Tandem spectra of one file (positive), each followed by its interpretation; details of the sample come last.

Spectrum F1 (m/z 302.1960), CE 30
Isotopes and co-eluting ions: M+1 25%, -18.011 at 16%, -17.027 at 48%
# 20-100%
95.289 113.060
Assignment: Ion formula probably C15H28NO5+. A better scan would help confirm this. Much of the strong signal is not assigned to this ion. Observed at 5.3 min.

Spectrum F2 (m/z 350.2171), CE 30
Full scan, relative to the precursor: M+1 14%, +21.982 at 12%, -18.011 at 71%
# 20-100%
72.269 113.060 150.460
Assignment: Ion formula probably C16H32NO7+. This ion alone may not settle the call. Much of the strong signal is not assigned to this ion. Observed at 5.3 min.

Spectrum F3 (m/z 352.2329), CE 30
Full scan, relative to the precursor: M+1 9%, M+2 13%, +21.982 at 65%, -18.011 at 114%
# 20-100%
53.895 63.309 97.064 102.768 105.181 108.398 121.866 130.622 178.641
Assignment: Ion formula probably C16H34NO7+. Much of the strong signal is not assigned to this ion. Observed at 5.3 min.

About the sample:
Source: Caenorhabditis elegans
Acquired on: Thermo Orbitrap ID-X Tribrid
Run details: material: whole worms (day 1 adults); method: positive mode lipidomics, C18; time: day 1 adult; genotype: wild type; medium: NGM plates with OP50, 51 mM NaCl; sample source: C.Elegans tissue
Title: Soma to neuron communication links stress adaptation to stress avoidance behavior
